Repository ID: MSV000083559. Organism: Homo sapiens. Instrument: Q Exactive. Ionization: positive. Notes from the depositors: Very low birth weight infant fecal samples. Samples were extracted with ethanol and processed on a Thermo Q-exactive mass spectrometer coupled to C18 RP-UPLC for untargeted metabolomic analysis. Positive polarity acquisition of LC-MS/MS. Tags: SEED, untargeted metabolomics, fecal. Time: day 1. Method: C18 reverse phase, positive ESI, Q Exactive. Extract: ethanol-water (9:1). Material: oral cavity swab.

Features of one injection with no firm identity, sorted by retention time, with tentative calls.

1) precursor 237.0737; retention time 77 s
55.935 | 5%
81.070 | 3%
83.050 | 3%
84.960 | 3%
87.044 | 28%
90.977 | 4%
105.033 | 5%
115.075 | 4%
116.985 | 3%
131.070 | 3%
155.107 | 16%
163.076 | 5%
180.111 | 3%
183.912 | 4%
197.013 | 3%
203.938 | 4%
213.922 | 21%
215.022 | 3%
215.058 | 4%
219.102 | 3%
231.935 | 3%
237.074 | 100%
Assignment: Best ion formula, uncertain: C10H14NaO5+. A better scan would help confirm this.

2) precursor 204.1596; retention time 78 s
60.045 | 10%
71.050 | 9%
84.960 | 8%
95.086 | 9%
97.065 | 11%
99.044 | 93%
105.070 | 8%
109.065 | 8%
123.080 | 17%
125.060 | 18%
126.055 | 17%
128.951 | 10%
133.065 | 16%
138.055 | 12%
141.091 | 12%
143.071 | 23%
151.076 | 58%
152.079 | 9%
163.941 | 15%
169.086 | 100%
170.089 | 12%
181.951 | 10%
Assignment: Best ion formula, uncertain: C10H22NO3+. Much of the strong signal is not assigned to this ion.

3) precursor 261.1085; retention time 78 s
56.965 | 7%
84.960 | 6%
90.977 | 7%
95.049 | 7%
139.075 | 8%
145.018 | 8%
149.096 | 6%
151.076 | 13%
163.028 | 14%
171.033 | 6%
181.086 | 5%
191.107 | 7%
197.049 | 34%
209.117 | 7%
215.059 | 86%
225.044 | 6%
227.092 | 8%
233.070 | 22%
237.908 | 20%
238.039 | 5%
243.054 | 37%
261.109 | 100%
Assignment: Best ion formula, uncertain: C13H18NaO4+. A better scan would help confirm this. Much of the strong signal is not assigned to this ion.

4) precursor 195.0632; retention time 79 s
58.066 | 18%
73.029 | 18% <C3H5O2+>
89.060 | 100% <C4H9O2+>
93.070 | 16% <C7H9+>
107.049 | 7% <C7H7O+ (loss of CH5NaO3)>
107.086 | 13%
109.065 | 8% <C7H9O+ (loss of CH3NaO3)>
113.964 | 10%
121.065 | 6% <C8H9O+ (loss of H3NaO3)>
126.972 | 8%
131.951 | 8%
133.086 | 22%
135.044 | 43% <C8H7O2+ (loss of H5NaO2)>
135.080 | 10%
149.060 | 7%
149.096 | 9%
149.962 | 14%
151.097 | 6%
170.973 | 10%
172.953 | 11%
172.977 | 10%
195.063 | 35% <precursor>
Assignment: Best ion formula, uncertain: C8H12NaO4+. A better scan would help confirm this. Confidence 0.76.

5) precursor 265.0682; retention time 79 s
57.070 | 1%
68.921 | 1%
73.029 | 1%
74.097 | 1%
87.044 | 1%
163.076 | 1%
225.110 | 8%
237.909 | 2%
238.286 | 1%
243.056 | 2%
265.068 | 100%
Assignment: Best ion formula, uncertain: C11H14NaO6+. A better scan would help confirm this.

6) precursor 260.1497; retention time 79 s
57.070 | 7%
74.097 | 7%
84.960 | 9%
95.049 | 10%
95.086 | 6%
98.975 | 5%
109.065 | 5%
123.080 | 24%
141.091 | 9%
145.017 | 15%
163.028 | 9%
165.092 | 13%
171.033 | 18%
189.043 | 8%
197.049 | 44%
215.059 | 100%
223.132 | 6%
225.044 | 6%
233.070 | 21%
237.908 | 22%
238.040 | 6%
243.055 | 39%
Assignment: Best ion formula, uncertain: C12H22NO5+. A better scan would help confirm this. Much of the strong signal is not assigned to this ion.

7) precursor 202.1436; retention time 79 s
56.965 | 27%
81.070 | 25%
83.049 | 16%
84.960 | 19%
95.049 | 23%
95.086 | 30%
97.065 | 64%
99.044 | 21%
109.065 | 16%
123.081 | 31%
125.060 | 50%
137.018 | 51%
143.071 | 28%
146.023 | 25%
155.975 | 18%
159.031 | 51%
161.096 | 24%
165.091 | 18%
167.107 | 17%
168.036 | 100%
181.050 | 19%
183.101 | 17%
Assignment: C10H20NO3+; most likely C10H16O3 as [M+NH4]+. No structure assigned.

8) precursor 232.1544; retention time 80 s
81.070 | 33% <C6H9+>
84.960 | 100%
85.065 | 14% <C5H9O+>
95.049 | 88% <C6H7O+>
97.065 | 26% <C6H9O+>
99.044 | 73% <C5H7O2+>
109.065 | 43% <C7H9O+>
113.060 | 64% <C6H9O2+>
127.075 | 34% <C7H11O2+>
137.060 | 30% <C8H9O2+ (loss of C3H13NO2)>
151.075 | 35% <C9H11O2+ (loss of C2H11NO2)>
153.091 | 29% <C9H13O2+ (loss of C2H9NO2)>
155.071 | 61% <C8H11O3+ (loss of C3H11NO)>
158.928 | 39%
176.938 | 55%
179.070 | 39%
179.107 | 28% <C11H15O2+ (loss of 2 H2O + NH3)>
186.923 | 27%
197.081 | 65%
197.118 | 32% <C11H17O3+ (loss of H2O + NH3)>
204.934 | 50%
208.955 | 39%
Assignment: C11H22NO4+; most likely C11H18O4 as [M+NH4]+. No structure assigned. Confidence 0.90.

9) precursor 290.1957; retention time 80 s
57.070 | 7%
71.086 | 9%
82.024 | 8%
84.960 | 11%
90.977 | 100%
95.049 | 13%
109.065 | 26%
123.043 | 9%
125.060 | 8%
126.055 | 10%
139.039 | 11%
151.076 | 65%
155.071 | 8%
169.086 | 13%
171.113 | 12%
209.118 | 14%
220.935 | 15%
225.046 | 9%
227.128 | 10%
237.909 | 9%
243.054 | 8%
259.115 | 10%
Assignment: Best ion formula, uncertain: C14H28NO5+. A better scan would help confirm this.

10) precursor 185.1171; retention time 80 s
81.070 | 15% <C6H9+>
84.960 | 100%
85.065 | 41% <C5H9O+>
93.070 | 11% <C7H9+ (loss of C3H8O3)>
95.086 | 11% <C7H11+ (loss of C3H6O3)>
97.065 | 13% <C6H9O+ (loss of C4H8O2)>
102.970 | 19%
107.086 | 28% <C8H11+ (loss of C2H6O3)>
109.065 | 36% <C7H9O+ (loss of C3H8O2)>
114.956 | 12%
116.972 | 14%
117.980 | 38%
121.101 | 12% <C9H13+ (loss of CH2O2 + H2O)>
123.081 | 12% <C8H11O+ (loss of C2H6O2)>
125.060 | 24% <C7H9O2+ (loss of C3H8O)>
125.096 | 20% <C8H13O+ (loss of C2H4O2)>
125.986 | 14%
126.055 | 15%
143.997 | 27%
149.096 | 16% <C10H13O+ (loss of 2 H2O)>
151.076 | 22% <C9H11O2+ (loss of CH6O)>
167.107 | 28% <C10H15O2+ (loss of H2O)>
Assignment: C10H17O3+; most likely C10H16O3 as [M+H]+. No structure assigned. Confidence 0.84.

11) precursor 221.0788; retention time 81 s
56.965 | 3%
58.066 | 12%
71.049 | 3% <C4H7O+>
85.065 | 3% <C5H9O+>
90.977 | 55%
91.054 | 6% <C7H7+>
97.065 | 8% <C6H9O+>
99.044 | 46% <C5H7O2+>
119.049 | 12% <C8H7O+>
124.075 | 3%
125.060 | 10% <C7H9O2+ (loss of C3H5NaO2)>
143.070 | 22% <C7H11O3+ (loss of C3H3NaO)>
163.039 | 8%
167.107 | 7%
171.126 | 3%
175.028 | 6%
178.123 | 11%
179.069 | 3% <C8H12NaO3+ (loss of C2H2O)>
181.083 | 8%
185.081 | 3% <C9H13O4+ (loss of CHNa)>
203.091 | 3%
221.078 | 100% <precursor>
Assignment: C10H14NaO4+; most likely C10H14O4 as [M+Na]+. No structure assigned. A better scan would help confirm this. Confidence 0.70.
Chance of each structure for C10H14O4 [M+Na]+: Guaifenesin, COc1ccccc1OCC(O)CO: 0.14; not listed: 0.86

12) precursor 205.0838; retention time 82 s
71.049 | 8% <C4H7O+>
81.070 | 8% <C6H9+>
84.045 | 8%
89.060 | 8% <C4H9O2+>
93.070 | 10% <C7H9+>
99.044 | 48% <C5H7O2+>
109.065 | 8% <C7H9O+ (loss of C3H5NaO2)>
123.080 | 14% <C8H11O+ (loss of C2H3NaO2)>
126.055 | 15%
127.075 | 9% <C7H11O2+ (loss of C3H3NaO)>
128.951 | 8%
136.076 | 13%
138.055 | 11%
141.091 | 9% <C8H13O2+ (loss of C2HNaO)>
143.070 | 12% <C7H11O3+ (loss of C3H3Na)>
147.042 | 76% <C7H8NaO2+ (loss of C3H6O)>
148.045 | 8%
151.076 | 23% <C9H11O2+ (loss of CH3NaO)>
163.940 | 11%
169.086 | 35% <C9H13O3+ (loss of CHNa)>
181.951 | 8%
205.084 | 100% <precursor>
Assignment: Best ion formula, uncertain: C10H14NaO3+. Confidence 0.65.
Chance of each structure for C10H14O3 [M+Na]+: 2,2,6-trimethyl-7,7a-dihydro-3aH-1,3-benzodioxol-4-one, CC1=CC(=O)C2OC(C)(C)OC2C1: 0.05; 2,2-dimethyl-4,4a,8,8a-tetrahydro-1,3-benzodioxin-5-one, CC1(C)OCC2C(=O)C=CCC2O1: 0.04; 2,2,3a-trimethyl-4,7a-dihydro-1,3-benzodioxol-5-one, CC1(C)OC2C=CC(=O)CC2(C)O1: 0.03; not listed: 0.88

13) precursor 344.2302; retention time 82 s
87.044 | 41% <C4H7O2+>
88.048 | 2%
89.060 | 11% <C4H9O2+>
97.029 | 16% <C5H5O2+>
105.034 | 68% <C7H5O+>
106.037 | 4%
131.070 | 3%
133.086 | 8% <C6H13O3+>
163.075 | 100% <C10H11O2+>
164.079 | 19%
175.097 | 19% <C8H15O4+>
181.050 | 37%
182.054 | 4%
221.997 | 2%
263.147 | 8% <C12H23O6+ (loss of C2H11NO2)>
269.032 | 4%
287.041 | 6%
299.043 | 4%
305.052 | 2%
315.038 | 8%
327.038 | 4%
327.201 | 3%
Assignment: [M+NH4]+ of C14H30O8, probably heptaethylene glycol, OCCOCCOCCOCCOCCOCCOCCO. Confidence 0.72.
Chance of each structure for C14H30O8 [M+NH4]+: heptaethylene glycol, OCCOCCOCCOCCOCCOCCOCCO: 0.72; not listed: 0.28

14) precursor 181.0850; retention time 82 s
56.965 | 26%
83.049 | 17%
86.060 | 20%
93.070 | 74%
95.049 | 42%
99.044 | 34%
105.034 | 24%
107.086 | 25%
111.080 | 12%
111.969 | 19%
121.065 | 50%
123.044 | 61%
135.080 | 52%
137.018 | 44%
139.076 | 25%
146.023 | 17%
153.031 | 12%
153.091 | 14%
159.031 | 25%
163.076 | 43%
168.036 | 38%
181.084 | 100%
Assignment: Mass differences fit H2O to 163.076, C2H2O to 139.076, CH2O2 to 135.080, C2H4O2 to 121.065. Low-mass fragments fit 107.086 C8H11+, 93.070 C7H9+, 86.060 C4H8NO+.

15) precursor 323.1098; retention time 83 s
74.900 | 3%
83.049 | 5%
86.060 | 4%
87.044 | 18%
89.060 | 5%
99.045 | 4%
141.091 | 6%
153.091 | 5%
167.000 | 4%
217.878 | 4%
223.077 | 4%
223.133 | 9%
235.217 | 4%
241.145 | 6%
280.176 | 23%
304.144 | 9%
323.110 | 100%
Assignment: Low-mass fragments fit 99.045 C5H7O2+, 89.060 C4H9O2+, 87.044 C4H7O2+, 86.060 C4H8NO+.
